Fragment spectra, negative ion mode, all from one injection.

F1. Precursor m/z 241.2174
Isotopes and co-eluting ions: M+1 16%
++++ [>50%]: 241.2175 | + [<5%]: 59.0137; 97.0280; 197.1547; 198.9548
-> C15H29O2-; most likely C15H30O2 as [M-H]-. No structure assigned. Confidence 0.75. Retention time: 10.2 min. CE 30.
Assigned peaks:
  59.0137 = C2H3O2-
  197.1547 = C12H21O2- (loss of C3H8)
  241.2175 = precursor

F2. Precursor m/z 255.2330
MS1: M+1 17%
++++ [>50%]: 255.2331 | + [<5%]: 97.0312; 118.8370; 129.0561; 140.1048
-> Best ion formula, uncertain: C16H31O2-. May be an in-source fragment. Retention time: 10.2 min. CE 30.

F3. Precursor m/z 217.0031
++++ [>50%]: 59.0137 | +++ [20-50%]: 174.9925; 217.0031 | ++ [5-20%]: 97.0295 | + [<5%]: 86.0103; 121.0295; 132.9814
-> Neutral losses: C2H2O to 174.9925. Small ions: 59.0137 C2H3O2-. Ranked ion formulas (unconfirmed): C6H6N2O5P- (score 0.13, explains 86%). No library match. The spectrum may be mixed. Retention time: 10.2 min. CE 30.

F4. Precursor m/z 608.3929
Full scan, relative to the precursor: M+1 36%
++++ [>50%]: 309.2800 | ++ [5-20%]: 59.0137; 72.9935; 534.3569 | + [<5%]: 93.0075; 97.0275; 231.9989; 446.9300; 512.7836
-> Small ions: 72.9935 C2HO3-, 59.0137 C2H3O2-. Ranked ion formulas (unconfirmed): C32H54N3O8- (score 0.15, explains 86%). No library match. Retention time: 10.2 min. CE 30.

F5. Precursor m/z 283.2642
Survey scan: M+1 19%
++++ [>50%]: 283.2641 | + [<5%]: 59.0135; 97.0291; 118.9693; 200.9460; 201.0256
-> Composition C18H35O2-; not identified further. Retention time: 10.2 min. CE 30.

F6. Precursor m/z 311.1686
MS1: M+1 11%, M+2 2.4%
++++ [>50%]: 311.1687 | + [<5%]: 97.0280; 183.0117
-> [M-H]- of C17H28O3S; a weak lead is 4-undecan-3-ylbenzenesulfonic acid, CCCCCCCCC(CC)c1ccc(S(=O)(=O)O)cc1 or something close to it. Class: Benzene and substituted derivatives. Confidence 0.51. Retention time: 10.2 min. CE 30.
Candidates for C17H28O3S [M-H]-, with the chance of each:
  7% 4-undecan-3-ylbenzenesulfonic acid, CCCCCCCCC(CC)c1ccc(S(=O)(=O)O)cc1
  6% 4-undecan-2-ylbenzenesulfonic acid, CCCCCCCCCC(C)c1ccc(S(=O)(=O)O)cc1
  3% C11-LAS, CCCCCCC(CCCC)c1ccc(S(=O)(=O)O)cc1
  84% not listed
Assigned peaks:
  183.0117 = C8H7O3S-
  311.1687 = precursor

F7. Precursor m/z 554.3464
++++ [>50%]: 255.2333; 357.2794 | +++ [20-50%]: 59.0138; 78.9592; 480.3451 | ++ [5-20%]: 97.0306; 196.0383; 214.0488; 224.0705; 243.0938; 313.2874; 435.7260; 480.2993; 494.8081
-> Best ion formula, uncertain: C26H53NO9P-. Confidence 0.66. The spectrum may be mixed. Retention time: 10.3 min. CE 30.
Assigned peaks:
  59.0138 = C2H3O2-
  78.9592 = O3P-
  97.0306 = C5H5O2-
  196.0383 = C5H11NO5P-
  214.0488 = C5H13NO6P-
  255.2333 = C16H31O2-
  357.2794 = C24H37O2-
  480.3451 = C24H51NO6P- (loss of C2H2O3)

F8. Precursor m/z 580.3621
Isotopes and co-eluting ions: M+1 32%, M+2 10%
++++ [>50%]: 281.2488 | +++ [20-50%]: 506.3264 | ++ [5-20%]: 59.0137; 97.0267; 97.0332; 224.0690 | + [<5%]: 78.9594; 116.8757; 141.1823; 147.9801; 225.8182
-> Tentatively the lipid LPC 18:1 (C26H52NO7P, [M+CH3COO]-). Confidence 0.56. Retention time: 10.3 min. CE 30.
Assigned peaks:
  59.0137 = C2H3O2-
  78.9594 = O3P-
  147.9801 = C3H3NO4P-
  224.0690 = C7H15NO5P-
  281.2488 = C18H33O2-
  506.3264 = C25H49NO7P- (loss of C3H6O2)

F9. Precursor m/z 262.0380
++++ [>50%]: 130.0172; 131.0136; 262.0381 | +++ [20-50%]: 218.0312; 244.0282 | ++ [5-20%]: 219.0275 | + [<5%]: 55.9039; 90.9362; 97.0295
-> Likely metal adduct ion. Confidence 0.60. Retention time: 10.3 min. CE 30.

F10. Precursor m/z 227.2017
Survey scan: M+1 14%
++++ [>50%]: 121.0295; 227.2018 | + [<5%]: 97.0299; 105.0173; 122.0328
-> C14H27O2-; most likely C14H28O2 as [M-H]-. No structure assigned. Retention time: 10.3 min. CE 30.

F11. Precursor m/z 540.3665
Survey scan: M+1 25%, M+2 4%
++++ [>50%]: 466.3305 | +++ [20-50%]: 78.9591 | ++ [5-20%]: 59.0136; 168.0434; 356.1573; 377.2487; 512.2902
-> Tentatively the lipid PC O-16:0 (C24H52NO6P, [M+CH3COO]-). Confidence 0.61. Retention time: 10.3 min. CE 30.
Assigned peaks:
  59.0136 = C2H3O2-
  78.9591 = O3P-
  168.0434 = C4H11NO4P-
  377.2487 = C19H38O5P-
  466.3305 = C23H49NO6P- (loss of C3H6O2)

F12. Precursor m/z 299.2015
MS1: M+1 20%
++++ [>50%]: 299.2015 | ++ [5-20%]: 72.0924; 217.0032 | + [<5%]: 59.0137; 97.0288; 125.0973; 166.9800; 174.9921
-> Best ion formula, uncertain: C20H27O2-. Retention time: 10.3 min. CE 30.

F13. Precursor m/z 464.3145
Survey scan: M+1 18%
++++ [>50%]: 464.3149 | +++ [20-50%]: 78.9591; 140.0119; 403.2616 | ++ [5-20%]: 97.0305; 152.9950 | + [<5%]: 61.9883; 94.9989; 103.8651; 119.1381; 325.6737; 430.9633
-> Probably LPE O-18:1, C23H48NO6P, as [M-H]-. Confidence 0.77. Retention time: 10.3 min. CE 30.
Assigned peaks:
  78.9591 = O3P-
  97.0305 = C5H5O2-
  140.0119 = C2H7NO4P-
  152.9950 = C3H6O5P-
  403.2616 = C21H40O5P- (loss of C2H7NO)
  464.3149 = precursor

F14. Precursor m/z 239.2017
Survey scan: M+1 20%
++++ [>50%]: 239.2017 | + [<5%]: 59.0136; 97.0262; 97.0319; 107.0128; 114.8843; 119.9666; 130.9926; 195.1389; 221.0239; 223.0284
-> C15H27O2-; most likely C15H28O2 as [M-H]-. No structure assigned. Retention time: 10.4 min. CE 30.

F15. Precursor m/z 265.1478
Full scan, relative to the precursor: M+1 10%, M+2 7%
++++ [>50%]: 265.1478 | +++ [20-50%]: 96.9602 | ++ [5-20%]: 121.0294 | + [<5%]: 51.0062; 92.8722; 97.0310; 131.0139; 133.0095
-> [M-H]- of C12H26O4S; probably Dodecyl sulfate, CCCCCCCCCCCCOS(=O)(=O)O or a near isomer. Class: Organic sulfuric acids and derivatives. Confidence 0.74. Retention time: 10.4 min. CE 30.
Candidates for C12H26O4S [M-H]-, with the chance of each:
  74% Dodecyl sulfate, CCCCCCCCCCCCOS(=O)(=O)O
  26% not listed
Assigned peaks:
  96.9602 = HO4S-
  265.1478 = precursor

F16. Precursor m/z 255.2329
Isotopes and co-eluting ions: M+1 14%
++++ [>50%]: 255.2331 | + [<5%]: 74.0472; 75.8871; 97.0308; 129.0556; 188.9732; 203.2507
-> Best ion formula, uncertain: C16H31O2-. Retention time: 10.4 min. CE 30.

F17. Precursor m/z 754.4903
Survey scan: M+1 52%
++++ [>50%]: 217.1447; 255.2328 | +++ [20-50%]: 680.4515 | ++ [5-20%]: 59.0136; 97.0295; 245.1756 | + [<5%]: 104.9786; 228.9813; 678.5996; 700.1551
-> Ranked ion formulas (unconfirmed): C44H68NO9- (score 0.53, explains 79%). The first would be C44H69NO9 as [M-H]-. Under C44H68NO9-: fragment formulas: 680.4515 C41H62NO7-, 255.2328 C16H31O2-, 245.1756 C13H25O4-, 217.1447 C11H21O4-, 97.0295 C5H5O2-, 59.0136 C2H3O2-. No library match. Retention time: 10.4 min. CE 30.

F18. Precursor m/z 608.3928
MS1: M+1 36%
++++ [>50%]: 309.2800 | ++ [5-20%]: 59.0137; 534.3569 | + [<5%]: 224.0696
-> Tentatively the lipid LPC 20:1 or its isomer PC O-20:1 (C28H56NO7P, [M+CH3COO]-). Confidence 0.65. Retention time: 10.4 min. CE 30.
Assigned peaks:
  59.0137 = C2H3O2-
  309.2800 = C20H37O2-
  534.3569 = C27H53NO7P- (loss of C3H6O2)

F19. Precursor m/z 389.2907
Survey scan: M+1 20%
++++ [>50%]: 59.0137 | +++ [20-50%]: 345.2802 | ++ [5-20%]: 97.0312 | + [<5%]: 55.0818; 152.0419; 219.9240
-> Small ions: 59.0137 C2H3O2-. Ranked ion formulas (unconfirmed): C21H41O6- (score 0.46, explains 42%). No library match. Retention time: 10.4 min. CE 30.

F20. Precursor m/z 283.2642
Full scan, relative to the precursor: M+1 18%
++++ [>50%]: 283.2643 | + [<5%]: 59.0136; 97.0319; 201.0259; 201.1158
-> Composition C18H35O2-; not identified further. Retention time: 10.4 min. CE 30.

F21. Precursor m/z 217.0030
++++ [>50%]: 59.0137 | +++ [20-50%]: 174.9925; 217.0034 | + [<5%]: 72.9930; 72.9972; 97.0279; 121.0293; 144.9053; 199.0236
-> Neutral losses: C2H2O to 174.9925. Small ions: 59.0137 C2H3O2-. Ranked ion formulas (unconfirmed): C6H6N2O5P- (score 0.14, explains 74%); C5H5N4O4S- (score 0.10, explains 81%). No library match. The spectrum may be mixed. Retention time: 10.4 min. CE 30.

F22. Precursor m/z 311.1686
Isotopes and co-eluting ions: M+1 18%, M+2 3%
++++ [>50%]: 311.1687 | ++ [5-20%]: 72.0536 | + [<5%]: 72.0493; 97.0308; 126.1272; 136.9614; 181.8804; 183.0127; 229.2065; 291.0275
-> Composition C17H27O3S-; not identified further. This scan alone may not settle the call. Retention time: 10.5 min. CE 30.

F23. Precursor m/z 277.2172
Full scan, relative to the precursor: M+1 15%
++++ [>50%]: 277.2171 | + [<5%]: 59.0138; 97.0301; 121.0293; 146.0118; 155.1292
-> C18H29O2-; most likely C18H30O2 as [M-H]-. No structure assigned. Confidence 0.77. Retention time: 10.5 min. CE 30.
Assigned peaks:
  59.0138 = C2H3O2-
  97.0301 = C5H5O2-
  121.0293 = C7H5O2-
  277.2171 = precursor

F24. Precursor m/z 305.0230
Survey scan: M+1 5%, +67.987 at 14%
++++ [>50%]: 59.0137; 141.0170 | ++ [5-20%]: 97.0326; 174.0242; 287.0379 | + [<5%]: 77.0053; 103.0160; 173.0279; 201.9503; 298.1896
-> Probably not a sample metabolite as such: salt cluster ion, C8H12O8Na3-. Confidence 0.96. Retention time: 10.5 min. CE 30.

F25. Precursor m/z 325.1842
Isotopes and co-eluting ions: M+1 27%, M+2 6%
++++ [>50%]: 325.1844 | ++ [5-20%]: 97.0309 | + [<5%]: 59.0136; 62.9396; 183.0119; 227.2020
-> Best ion formula, uncertain: C18H29O3S-. This spectrum alone may not be enough to confirm it. Confidence 0.67. Retention time: 10.5 min. CE 30.
Assigned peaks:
  59.0136 = C2H3O2-
  183.0119 = C8H7O3S-
  227.2020 = C14H27O2- (loss of C4H2OS)
  325.1844 = precursor

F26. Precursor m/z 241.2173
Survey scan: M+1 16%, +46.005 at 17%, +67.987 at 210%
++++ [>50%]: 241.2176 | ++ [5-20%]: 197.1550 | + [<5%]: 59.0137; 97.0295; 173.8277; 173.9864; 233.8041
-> Composition C15H29O2-; not identified further. Retention time: 10.5 min. CE 30.

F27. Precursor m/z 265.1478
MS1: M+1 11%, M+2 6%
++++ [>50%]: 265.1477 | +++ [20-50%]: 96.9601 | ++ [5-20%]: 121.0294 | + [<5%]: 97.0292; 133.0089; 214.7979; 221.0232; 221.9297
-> [M-H]- of C12H26O4S; probably Dodecyl sulfate, CCCCCCCCCCCCOS(=O)(=O)O or a near isomer. Class: Organic sulfuric acids and derivatives. Confidence 0.74. Retention time: 10.5 min. CE 30.
Candidates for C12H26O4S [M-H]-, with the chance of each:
  74% Dodecyl sulfate, CCCCCCCCCCCCOS(=O)(=O)O
  26% not listed
Assigned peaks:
  96.9601 = HO4S-
  97.0292 = C5H5O2-
  265.1477 = precursor

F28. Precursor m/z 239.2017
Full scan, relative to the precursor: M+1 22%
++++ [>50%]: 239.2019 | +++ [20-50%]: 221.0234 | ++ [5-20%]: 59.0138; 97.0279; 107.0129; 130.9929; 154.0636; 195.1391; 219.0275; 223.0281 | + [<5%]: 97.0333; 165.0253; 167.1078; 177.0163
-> C15H27O2-; most likely C15H28O2 as [M-H]-. No structure assigned. Retention time: 10.5 min. CE 30.

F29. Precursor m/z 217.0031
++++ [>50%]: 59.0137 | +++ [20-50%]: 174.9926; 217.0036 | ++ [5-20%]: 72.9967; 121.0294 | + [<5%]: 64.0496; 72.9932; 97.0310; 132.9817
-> Neutral losses: C2H2O to 174.9926. Small ions: 59.0137 C2H3O2-. Ranked ion formulas (unconfirmed): C6H6N2O5P- (score 0.20, explains 80%). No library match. The spectrum may be mixed. Retention time: 10.6 min. CE 30.

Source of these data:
Organism or sample type: Mus musculus
Instrument: Thermo Q Exactive Plus Orbitrap
Strain: N2A Piezo1 knockout cell line
Material: Neuro2A cells
Time: 48 hours after transfection
Method: negative ionization, reversed phase lipidomics
Sample: chromatography: Reversed phase; Agilent InfinityLab Poroshell 120 EC-C18 (100 x 3mm,2.7um)
Title: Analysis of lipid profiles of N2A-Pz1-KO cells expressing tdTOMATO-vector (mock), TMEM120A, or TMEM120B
